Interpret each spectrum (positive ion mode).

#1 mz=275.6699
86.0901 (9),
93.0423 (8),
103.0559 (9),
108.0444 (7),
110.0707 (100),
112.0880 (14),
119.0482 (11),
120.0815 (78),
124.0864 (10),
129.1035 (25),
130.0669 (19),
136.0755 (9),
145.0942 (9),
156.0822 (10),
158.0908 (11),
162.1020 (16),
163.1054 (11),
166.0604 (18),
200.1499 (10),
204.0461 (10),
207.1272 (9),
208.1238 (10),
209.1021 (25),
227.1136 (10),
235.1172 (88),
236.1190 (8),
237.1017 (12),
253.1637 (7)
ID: No annotation. It comes off at 3.2 min.

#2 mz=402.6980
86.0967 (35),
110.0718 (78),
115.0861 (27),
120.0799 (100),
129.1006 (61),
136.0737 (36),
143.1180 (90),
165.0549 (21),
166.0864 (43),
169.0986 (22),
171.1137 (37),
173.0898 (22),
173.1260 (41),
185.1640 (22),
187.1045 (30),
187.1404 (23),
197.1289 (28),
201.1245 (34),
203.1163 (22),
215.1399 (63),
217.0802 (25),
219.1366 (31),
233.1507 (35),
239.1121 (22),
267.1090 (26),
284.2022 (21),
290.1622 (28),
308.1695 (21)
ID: Small ions: 166.0864 C9H12NO2+, 143.1180 C7H15N2O+, 115.0861 C5H11N2O+, 86.0967 C5H12N+. Commonly read as 86.0967 (leucine or isoleucine immonium), though other structures fit. It comes off at 3.2 min.

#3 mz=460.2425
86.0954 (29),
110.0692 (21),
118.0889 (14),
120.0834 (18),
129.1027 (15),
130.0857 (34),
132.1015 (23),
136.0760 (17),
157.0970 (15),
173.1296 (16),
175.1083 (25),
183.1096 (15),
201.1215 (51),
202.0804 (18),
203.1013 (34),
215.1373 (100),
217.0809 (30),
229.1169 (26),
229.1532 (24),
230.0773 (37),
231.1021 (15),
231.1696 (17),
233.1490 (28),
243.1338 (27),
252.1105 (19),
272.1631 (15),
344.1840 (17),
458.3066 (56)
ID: Small ions: 157.0970 C7H13N2O2+, 132.1015 C6H14NO2+, 130.0857 C6H12NO2+. It comes off at 3.1 min.

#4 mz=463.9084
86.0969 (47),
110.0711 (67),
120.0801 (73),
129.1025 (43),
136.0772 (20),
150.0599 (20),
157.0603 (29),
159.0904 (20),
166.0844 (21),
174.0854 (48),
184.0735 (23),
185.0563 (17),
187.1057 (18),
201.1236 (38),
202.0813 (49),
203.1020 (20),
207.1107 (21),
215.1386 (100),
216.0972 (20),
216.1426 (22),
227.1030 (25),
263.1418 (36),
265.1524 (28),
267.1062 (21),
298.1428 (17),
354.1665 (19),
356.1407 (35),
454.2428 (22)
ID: Small ions: 157.0603 C6H9N2O3+, 129.1025 C6H13N2O+, 120.0801 C8H10N+, 110.0711 C5H8N3+. Commonly read as 120.0801 (phenylalanine immonium), 110.0711 (histidine immonium), though other structures fit. It comes off at 3.1 min.

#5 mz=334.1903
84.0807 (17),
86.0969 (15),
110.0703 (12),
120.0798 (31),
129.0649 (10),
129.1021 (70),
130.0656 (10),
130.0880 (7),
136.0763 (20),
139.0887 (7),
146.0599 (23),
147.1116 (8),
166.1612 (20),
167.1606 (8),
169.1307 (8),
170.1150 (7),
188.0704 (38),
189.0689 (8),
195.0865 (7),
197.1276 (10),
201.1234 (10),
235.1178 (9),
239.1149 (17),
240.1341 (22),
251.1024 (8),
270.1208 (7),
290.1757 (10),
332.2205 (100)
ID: Small ions: 129.1021 C6H13N2O+, 84.0807 C5H10N+. Commonly read as 84.0807 (lysine or pipecolate immonium), though other structures fit. It comes off at 3.2 min.

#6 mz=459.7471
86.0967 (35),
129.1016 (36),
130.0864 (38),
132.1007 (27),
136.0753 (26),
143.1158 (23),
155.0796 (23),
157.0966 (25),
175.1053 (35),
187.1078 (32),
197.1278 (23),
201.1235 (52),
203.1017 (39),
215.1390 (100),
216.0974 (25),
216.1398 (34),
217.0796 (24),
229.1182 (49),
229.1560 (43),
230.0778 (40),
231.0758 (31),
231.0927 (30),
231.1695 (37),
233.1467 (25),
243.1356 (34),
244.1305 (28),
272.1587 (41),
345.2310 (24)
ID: Small ions: 157.0966 C7H13N2O2+, 136.0753 C8H10NO+, 130.0864 C6H12NO2+, 129.1016 C6H13N2O+, 86.0967 C5H12N+. Commonly read as 136.0753 (tyrosine immonium), 86.0967 (leucine or isoleucine immonium), though other structures fit. It comes off at 3.1 min.

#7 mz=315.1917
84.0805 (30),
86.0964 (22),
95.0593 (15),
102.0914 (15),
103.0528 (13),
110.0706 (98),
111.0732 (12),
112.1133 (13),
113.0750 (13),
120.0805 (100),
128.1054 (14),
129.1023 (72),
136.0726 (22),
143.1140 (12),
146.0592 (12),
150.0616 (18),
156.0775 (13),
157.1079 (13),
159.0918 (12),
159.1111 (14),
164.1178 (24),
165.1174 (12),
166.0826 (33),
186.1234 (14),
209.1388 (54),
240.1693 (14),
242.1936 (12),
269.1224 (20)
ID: Best ion formula, uncertain: C15H27N2O5+. A better scan would help confirm this. (p = 0.71). It comes off at 3.1 min.
Peak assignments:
  84.0805 C5H10N+
  86.0964 C5H12N+
  95.0593 C5H7N2+
  102.0914 C5H12NO+
  120.0805 C8H10N+
  129.1023 C6H13N2O+
  146.0592 C9H8NO+
  159.0918 C10H11N2+
  209.1388 C9H21O5+

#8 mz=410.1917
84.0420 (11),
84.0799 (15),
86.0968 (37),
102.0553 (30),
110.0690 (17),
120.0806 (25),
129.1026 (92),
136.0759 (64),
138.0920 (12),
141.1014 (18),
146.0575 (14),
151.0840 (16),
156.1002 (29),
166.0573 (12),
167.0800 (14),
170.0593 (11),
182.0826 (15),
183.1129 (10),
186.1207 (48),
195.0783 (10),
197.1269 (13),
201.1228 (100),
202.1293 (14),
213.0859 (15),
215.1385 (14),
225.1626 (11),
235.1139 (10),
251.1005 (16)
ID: [M+H]+ of C19H27N3O7; a weak lead is Leu-Asp-Tyr, CC(C)CC(N)C(=O)NC(CC(=O)O)C(=O)NC(Cc1ccc(O)cc1)C(=O)O or something close to it. Class: Polypeptides. (p = 0.51). It comes off at 3.2 min.
Peak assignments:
  84.0799 C5H10N+
  86.0968 C5H12N+
  102.0553 C4H8NO2+
  120.0806 C8H10N+
  129.1026 C6H13N2O+
  136.0759 C8H10NO+
  138.0920 C8H12NO+
  141.1014 C7H13N2O+
  170.0593 C11H8NO+
  182.0826 C12H10N2+•
  183.1129 C9H15N2O2+
  195.0783 C12H9N3+•
  201.1228 C9H17N2O3+
  213.0859 C9H13N2O4+
  215.1385 C10H19N2O3+
  225.1626 C17H21+

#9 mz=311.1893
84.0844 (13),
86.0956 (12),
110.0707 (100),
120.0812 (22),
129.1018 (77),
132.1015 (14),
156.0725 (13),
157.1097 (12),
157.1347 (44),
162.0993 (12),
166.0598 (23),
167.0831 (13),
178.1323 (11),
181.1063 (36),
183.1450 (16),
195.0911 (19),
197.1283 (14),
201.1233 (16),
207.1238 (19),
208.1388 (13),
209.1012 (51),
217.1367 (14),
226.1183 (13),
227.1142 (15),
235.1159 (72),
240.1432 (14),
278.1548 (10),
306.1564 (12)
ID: Small ions: 129.1018 C6H13N2O+, 110.0707 C5H8N3+. Commonly read as 110.0707 (histidine immonium), though other structures fit. It comes off at 3.1 min.

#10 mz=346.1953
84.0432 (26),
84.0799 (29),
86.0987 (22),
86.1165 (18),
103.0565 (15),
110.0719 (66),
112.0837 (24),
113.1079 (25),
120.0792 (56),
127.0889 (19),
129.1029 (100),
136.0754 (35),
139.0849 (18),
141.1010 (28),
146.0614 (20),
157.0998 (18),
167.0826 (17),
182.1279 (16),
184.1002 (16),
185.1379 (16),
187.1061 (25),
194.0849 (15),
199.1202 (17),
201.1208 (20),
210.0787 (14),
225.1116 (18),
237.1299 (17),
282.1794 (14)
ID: The ion is C15H28N3O6+. A better scan would help confirm this. It comes off at 3.1 min.

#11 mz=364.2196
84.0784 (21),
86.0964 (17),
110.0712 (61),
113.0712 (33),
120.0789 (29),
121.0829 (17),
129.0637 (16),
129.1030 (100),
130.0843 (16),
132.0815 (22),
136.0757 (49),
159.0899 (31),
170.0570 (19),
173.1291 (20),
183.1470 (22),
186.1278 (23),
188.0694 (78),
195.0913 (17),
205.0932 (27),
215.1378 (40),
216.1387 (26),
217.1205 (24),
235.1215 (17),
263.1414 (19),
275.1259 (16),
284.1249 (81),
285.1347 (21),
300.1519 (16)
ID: Small ions: 136.0757 C8H10NO+, 113.0712 C5H9N2O+, 110.0712 C5H8N3+, 86.0964 C5H12N+. Commonly read as 136.0757 (tyrosine immonium), 110.0712 (histidine immonium), 86.0964 (leucine or isoleucine immonium), though other structures fit. It comes off at 3.1 min.

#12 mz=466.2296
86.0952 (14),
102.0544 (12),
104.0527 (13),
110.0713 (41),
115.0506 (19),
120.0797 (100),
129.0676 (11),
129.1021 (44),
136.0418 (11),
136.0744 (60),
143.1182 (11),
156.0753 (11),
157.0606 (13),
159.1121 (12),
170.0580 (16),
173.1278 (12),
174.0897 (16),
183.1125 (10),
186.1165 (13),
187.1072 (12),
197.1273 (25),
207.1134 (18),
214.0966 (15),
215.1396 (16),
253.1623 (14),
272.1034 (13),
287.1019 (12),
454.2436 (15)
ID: C21H32N5O7+; most likely C21H31N5O7 as [M+H]+. No structure assigned. A better scan would help confirm this. (p = 0.80). It comes off at 3.1 min.
Possible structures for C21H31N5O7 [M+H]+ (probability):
  CC(C)C(NC(=O)C(Cc1ccccc1)NC(=O)C(CO)NC(=O)C(N)CC(N)=O)C(=O)O (in silico) 11%
  other 89%
Peak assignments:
  102.0544 C4H8NO2+
  110.0713 C5H8N3+
  115.0506 C4H7N2O2+
  120.0797 C8H10N+
  129.1021 C6H13N2O+
  143.1182 C7H15N2O+
  157.0606 C6H9N2O3+
  159.1121 C7H15N2O2+
  173.1278 C8H17N2O2+
  174.0897 C9H10N4+•
  183.1125 C9H15N2O2+
  187.1072 C8H15N2O3+
  197.1273 C10H17N2O2+
  214.0966 C12H12N3O+
  287.1019 C15H15N2O4+

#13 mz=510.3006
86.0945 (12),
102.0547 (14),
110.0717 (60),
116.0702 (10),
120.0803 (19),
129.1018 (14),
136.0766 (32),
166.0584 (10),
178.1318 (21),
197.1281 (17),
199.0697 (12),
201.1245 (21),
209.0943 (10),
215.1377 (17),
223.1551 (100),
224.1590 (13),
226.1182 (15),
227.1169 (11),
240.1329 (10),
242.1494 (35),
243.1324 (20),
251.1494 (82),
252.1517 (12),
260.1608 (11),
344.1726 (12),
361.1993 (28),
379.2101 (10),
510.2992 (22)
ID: C23H40N7O6+; most likely C23H39N7O6 as [M+H]+. No structure assigned. (p = 0.85). It comes off at 3.2 min.
Peak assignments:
  102.0547 C4H8NO2+
  110.0717 C5H8N3+
  116.0702 C5H10NO2+
  120.0803 C8H10N+
  129.1018 C6H13N2O+
  197.1281 C10H17N2O2+
  199.0697 C6H9N5O3+•
  215.1377 C10H19N2O3+
  223.1551 C11H19N4O+
  226.1182 C10H16N3O3+
  227.1169 C14H15N2O+
  240.1329 C11H18N3O3+
  242.1494 C11H20N3O3+
  243.1324 C9H17N5O3+•
  344.1726 C19H24N2O4+•
  510.2992 C23H40N7O6+ precursor

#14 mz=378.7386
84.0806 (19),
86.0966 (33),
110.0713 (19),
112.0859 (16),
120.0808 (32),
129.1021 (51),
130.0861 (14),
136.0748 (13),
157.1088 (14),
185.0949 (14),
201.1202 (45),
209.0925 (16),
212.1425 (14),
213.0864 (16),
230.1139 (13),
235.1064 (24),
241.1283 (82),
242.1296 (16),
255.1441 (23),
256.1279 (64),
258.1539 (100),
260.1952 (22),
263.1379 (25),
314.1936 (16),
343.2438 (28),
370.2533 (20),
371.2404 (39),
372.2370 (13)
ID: Small ions: 130.0861 C6H12NO2+, 129.1021 C6H13N2O+, 120.0808 C8H10N+, 110.0713 C5H8N3+, 86.0966 C5H12N+, 84.0806 C5H10N+. Commonly read as 120.0808 (phenylalanine immonium), 110.0713 (histidine immonium), 86.0966 (leucine or isoleucine immonium), though other structures fit. It comes off at 3.1 min.

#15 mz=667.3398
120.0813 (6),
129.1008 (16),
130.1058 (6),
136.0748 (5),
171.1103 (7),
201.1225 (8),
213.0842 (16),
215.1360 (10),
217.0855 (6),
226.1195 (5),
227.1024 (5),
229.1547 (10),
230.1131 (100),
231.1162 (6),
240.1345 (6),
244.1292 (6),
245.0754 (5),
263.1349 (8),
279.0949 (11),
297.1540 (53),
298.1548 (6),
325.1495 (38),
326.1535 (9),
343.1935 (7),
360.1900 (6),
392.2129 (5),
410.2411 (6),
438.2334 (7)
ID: Best ion formula, uncertain: C29H47N8O10+. (p = 0.54). It comes off at 3.2 min.
Peak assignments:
  120.0813 C8H10N+
  136.0748 C8H10NO+
  201.1225 C9H17N2O3+
  217.0855 C13H13O3+
  227.1024 C10H15N2O4+
  229.1547 C11H21N2O3+
  230.1131 C9H16N3O4+
  240.1345 C11H18N3O3+
  245.0754 C9H13N2O6+
  279.0949 C9H11N8O3+
  297.1540 C12H25O8+
  343.1935 C10H27N6O7+
  392.2129 C15H30N5O7+

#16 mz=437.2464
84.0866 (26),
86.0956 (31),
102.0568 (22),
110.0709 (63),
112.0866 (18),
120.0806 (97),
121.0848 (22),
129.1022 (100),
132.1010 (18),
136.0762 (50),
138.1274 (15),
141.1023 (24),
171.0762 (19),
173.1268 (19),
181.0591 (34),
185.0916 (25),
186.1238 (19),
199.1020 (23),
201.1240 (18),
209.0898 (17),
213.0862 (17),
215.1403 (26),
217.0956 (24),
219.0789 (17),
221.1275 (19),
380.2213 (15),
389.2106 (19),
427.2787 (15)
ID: Small ions: 171.0762 C7H11N2O3+, 141.1023 C7H13N2O+, 138.1274 C9H16N+, 129.1022 C6H13N2O+, 120.0806 C8H10N+, 112.0866 C5H10N3+, 110.0709 C5H8N3+. Commonly read as 120.0806 (phenylalanine immonium), 110.0709 (histidine immonium), though other structures fit. It comes off at 3.2 min.

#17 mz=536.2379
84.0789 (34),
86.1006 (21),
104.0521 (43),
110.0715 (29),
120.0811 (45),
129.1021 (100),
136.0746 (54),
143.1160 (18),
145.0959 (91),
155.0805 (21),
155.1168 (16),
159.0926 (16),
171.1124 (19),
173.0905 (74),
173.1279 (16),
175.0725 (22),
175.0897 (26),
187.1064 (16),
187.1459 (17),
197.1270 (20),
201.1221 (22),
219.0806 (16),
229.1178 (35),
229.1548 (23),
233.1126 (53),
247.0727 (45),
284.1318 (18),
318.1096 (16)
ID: Small ions: 173.1279 C8H17N2O2+, 171.1124 C8H15N2O2+, 129.1021 C6H13N2O+, 120.0811 C8H10N+. Commonly read as 120.0811 (phenylalanine immonium), though other structures fit. It comes off at 3.1 min.

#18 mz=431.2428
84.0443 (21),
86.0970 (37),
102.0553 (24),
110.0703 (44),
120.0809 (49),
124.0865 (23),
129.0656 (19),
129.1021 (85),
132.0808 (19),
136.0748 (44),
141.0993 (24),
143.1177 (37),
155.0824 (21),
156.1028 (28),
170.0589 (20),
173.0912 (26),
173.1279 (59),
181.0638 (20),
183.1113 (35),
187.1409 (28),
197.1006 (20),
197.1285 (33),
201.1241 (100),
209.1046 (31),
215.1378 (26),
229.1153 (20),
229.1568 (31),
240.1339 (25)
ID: Small ions: 173.1279 C8H17N2O2+, 173.0912 C7H13N2O3+, 143.1177 C7H15N2O+, 132.0808 C9H10N+, 129.1021 C6H13N2O+, 129.0656 C5H9N2O2+, 124.0865 C6H10N3+, 120.0809 C8H10N+, 102.0553 C4H8NO2+, 84.0443 C4H6NO+. Commonly read as 120.0809 (phenylalanine immonium), 84.0443 (glutamate or glutamine fragment), though other structures fit. It comes off at 3.2 min.

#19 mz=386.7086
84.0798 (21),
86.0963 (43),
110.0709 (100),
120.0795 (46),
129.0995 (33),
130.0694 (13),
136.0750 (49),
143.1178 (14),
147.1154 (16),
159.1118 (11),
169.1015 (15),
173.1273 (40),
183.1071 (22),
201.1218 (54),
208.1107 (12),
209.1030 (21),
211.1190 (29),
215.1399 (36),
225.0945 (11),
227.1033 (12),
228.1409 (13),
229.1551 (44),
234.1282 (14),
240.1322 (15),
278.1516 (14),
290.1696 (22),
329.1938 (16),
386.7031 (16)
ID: Small ions: 143.1178 C7H15N2O+, 136.0750 C8H10NO+, 110.0709 C5H8N3+, 86.0963 C5H12N+. Commonly read as 136.0750 (tyrosine immonium), 110.0709 (histidine immonium), 86.0963 (leucine or isoleucine immonium), though other structures fit. It comes off at 3.2 min.

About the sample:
Source: Homo sapiens
Mass spectrometer: maXis
Sample: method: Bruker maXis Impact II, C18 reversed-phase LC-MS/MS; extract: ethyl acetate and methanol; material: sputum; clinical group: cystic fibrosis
Data set: Longitudinal CF Sputum Samples
